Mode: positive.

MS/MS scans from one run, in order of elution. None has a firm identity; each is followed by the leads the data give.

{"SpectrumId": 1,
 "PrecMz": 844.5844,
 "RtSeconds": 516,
 "data": [[99.081,27,"C6H11O+"],[101.096,27,"C6H13O+"],[115.075,25,"C6H11O2+"],[117.091,57,"C6H13O2+"],[137.106,25],[157.120,16],[175.131,68],[195.151,17],[197.144,17],[204.155,18],[226.166,16],[233.175,61,"C12H25O4+"],[262.197,33],[291.217,32,"C15H31O5+"],[349.260,21,"C21H35NO3+•"],[842.105,40],[842.601,46],[844.580,1000,"precursor"]]}
Tentative composition C47H84NNaO8P+. This ion alone may not settle the call. Confidence 0.69.

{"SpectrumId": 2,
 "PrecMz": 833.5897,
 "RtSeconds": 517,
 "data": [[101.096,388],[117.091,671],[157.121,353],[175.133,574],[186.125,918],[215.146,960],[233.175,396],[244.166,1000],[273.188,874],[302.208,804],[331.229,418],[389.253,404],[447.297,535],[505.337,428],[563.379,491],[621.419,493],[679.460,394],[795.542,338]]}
By mass alone: 117.091 C6H13O2+, 101.096 C6H13O+. Formula: undetermined. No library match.

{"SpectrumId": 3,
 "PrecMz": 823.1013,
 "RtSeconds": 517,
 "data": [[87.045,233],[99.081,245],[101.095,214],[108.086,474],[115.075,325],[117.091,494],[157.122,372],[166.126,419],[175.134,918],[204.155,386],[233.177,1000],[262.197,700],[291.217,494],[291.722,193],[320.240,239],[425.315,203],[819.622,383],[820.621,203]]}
By mass alone: 157.122 C9H17O2+, 117.091 C6H13O2+, 115.075 C6H11O2+. Formula: undetermined. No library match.

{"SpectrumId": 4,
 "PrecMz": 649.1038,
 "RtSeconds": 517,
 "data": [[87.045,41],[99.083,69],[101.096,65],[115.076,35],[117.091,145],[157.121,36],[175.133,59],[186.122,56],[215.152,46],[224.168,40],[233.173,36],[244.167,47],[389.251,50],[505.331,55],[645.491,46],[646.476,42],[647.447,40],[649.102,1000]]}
By mass alone: 117.091 C6H13O2+, 101.096 C6H13O+, 87.045 C4H7O2+. Formula: undetermined. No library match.

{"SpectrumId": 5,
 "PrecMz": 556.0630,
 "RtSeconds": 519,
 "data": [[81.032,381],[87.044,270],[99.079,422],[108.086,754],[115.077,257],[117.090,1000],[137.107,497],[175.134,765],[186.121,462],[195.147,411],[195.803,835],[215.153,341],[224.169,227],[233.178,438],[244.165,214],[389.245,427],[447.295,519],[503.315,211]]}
By mass alone: 137.107 C8H13N2+, 87.044 C4H7O2+. Formula: undetermined. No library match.

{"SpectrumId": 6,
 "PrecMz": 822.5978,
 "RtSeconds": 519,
 "data": [[87.044,214,"C4H7O2+"],[99.080,279,"C6H11O+"],[101.096,282,"C6H13O+"],[108.086,373],[115.076,387,"C6H11O2+"],[117.091,768,"C6H13O2+"],[137.107,268],[157.122,247,"C9H17O2+"],[166.127,336],[175.133,893,"C9H19O3+"],[195.150,210],[204.155,393],[224.170,142],[233.174,1000,"C12H25O4+"],[262.197,441],[291.216,485,"C15H31O5+"],[349.260,236,"C21H35NO3+•"],[483.352,151]]}
Tentative composition C47H85NO8P+.

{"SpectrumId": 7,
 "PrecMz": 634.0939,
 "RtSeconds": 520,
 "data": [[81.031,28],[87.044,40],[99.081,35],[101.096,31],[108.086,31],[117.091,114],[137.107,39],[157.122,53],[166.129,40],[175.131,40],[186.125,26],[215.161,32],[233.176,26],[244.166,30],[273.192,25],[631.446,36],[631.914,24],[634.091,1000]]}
By mass alone: 157.122 C9H17O2+, 137.107 C8H13N2+, 117.091 C6H13O2+, 101.096 C6H13O+, 99.081 C6H11O+, 87.044 C4H7O2+. Formula: undetermined. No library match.

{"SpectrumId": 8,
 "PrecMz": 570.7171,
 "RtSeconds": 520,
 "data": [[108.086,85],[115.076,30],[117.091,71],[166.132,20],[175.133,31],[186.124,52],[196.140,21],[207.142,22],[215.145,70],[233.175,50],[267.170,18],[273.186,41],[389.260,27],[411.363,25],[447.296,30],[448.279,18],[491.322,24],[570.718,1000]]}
By mass alone: 117.091 C6H13O2+, 115.076 C6H11O2+. Formula: undetermined. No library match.

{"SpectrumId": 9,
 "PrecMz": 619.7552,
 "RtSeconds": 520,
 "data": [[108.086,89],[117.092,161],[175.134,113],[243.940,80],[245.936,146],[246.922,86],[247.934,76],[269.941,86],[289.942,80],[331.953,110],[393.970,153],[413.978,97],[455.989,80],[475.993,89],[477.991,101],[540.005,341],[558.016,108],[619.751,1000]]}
Reads as inorganic or metal-containing ion. A better scan would help confirm this. Confidence 0.78.

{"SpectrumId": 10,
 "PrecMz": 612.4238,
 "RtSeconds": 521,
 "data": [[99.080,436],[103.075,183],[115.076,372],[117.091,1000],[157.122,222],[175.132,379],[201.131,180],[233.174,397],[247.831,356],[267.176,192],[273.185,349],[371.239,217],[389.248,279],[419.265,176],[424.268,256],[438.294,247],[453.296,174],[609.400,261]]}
By mass alone: 117.091 C6H13O2+, 115.076 C6H11O2+. Formula: undetermined. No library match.

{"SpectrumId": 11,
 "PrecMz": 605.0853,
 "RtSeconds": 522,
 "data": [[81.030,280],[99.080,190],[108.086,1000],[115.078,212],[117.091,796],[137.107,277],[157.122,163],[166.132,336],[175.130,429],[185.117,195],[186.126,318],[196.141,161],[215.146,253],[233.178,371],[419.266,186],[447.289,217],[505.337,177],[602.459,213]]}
By mass alone: 157.122 C9H17O2+, 137.107 C8H13N2+, 117.091 C6H13O2+, 99.080 C6H11O+. Formula: undetermined. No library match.

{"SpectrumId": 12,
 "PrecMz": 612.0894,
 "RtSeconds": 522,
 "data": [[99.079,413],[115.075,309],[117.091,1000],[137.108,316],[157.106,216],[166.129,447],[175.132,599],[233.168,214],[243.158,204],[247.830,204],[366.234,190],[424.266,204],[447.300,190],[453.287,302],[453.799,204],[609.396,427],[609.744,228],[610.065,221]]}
By mass alone: 117.091 C6H13O2+, 115.075 C6H11O2+. Formula: undetermined. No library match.

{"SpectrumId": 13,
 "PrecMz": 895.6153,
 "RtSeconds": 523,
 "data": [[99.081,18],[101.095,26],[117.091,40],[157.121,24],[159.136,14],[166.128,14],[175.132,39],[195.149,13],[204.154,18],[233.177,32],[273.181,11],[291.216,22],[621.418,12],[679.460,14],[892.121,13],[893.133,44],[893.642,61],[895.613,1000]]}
By mass alone: 117.091 C6H13O2+, 99.081 C6H11O+. Formula: undetermined. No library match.

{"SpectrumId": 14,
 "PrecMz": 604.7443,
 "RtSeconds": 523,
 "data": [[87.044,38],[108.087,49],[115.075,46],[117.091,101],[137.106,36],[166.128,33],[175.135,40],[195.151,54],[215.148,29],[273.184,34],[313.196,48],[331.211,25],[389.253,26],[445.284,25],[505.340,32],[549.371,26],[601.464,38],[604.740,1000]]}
By mass alone: 117.091 C6H13O2+, 87.044 C4H7O2+. Formula: undetermined. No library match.

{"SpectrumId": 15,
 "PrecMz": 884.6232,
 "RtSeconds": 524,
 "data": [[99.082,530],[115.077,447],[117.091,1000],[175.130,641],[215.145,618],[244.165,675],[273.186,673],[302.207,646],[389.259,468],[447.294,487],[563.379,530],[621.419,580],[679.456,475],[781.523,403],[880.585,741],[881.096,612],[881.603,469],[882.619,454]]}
Formula: undetermined. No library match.

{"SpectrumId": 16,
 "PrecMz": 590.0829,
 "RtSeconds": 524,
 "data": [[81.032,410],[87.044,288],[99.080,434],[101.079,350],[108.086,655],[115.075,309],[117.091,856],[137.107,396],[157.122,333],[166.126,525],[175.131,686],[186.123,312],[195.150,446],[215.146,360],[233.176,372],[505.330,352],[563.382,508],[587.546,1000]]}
By mass alone: 157.122 C9H17O2+, 137.107 C8H13N2+, 117.091 C6H13O2+, 87.044 C4H7O2+. Formula: undetermined. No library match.

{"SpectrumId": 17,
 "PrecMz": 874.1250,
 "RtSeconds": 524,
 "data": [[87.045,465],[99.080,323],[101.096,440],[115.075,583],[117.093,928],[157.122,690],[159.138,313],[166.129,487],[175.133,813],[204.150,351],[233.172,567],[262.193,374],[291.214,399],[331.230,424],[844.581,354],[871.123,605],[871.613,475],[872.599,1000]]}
Tentative composition C25H40N7NaO18P3S+.

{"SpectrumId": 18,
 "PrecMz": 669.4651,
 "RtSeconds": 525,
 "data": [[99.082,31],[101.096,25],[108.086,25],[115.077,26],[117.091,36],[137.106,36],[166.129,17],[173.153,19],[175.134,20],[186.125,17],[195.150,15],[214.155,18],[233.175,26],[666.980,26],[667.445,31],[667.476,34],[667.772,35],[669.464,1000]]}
By mass alone: 117.091 C6H13O2+. Formula: undetermined. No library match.

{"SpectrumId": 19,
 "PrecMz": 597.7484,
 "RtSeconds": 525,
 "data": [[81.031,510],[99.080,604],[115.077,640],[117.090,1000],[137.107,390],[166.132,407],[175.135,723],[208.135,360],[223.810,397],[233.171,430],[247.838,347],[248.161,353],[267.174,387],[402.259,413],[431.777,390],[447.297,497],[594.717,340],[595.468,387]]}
By mass alone: 137.107 C8H13N2+, 99.080 C6H11O+. Formula: undetermined. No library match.

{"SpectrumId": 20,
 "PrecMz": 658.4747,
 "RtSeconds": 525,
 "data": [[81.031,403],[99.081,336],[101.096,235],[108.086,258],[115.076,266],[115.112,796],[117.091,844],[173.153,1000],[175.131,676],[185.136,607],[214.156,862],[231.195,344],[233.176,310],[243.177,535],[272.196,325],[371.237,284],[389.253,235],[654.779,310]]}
By mass alone: 117.091 C6H13O2+, 115.112 C7H15O+, 115.076 C6H11O2+, 101.096 C6H13O+, 99.081 C6H11O+. Formula: undetermined. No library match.

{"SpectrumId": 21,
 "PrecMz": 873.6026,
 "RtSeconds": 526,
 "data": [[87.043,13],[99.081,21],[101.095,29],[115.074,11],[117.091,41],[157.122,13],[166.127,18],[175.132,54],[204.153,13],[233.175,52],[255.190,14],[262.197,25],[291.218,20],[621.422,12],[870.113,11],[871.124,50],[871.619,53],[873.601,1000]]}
By mass alone: 117.091 C6H13O2+, 87.043 C4H7O2+. Formula: undetermined. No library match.

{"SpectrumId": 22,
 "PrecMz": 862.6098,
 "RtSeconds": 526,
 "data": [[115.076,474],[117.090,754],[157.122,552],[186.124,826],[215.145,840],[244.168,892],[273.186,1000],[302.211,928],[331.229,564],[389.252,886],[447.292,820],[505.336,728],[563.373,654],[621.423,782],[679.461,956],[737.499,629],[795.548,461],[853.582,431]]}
By mass alone: 157.122 C9H17O2+. Formula: undetermined. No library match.

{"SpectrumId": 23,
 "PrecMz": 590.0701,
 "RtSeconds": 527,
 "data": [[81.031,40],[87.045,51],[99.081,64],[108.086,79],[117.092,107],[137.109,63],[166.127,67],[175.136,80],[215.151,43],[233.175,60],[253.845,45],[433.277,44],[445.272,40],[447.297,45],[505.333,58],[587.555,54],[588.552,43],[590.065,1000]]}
By mass alone: 117.092 C6H13O2+, 99.081 C6H11O+. Formula: undetermined. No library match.

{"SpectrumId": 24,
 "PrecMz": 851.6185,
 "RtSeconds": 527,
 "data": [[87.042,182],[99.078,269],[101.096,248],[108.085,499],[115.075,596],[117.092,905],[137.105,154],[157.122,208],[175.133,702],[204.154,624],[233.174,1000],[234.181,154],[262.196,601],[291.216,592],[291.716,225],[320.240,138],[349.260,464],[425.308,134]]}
By mass alone: 101.096 C6H13O+. Formula: undetermined. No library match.

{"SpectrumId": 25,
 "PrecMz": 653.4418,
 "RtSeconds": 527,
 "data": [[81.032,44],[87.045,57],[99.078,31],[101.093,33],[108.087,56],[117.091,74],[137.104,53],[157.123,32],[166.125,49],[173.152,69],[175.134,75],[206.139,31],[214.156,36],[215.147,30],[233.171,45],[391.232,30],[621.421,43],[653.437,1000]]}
By mass alone: 157.123 C9H17O2+, 117.091 C6H13O2+. Formula: undetermined. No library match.
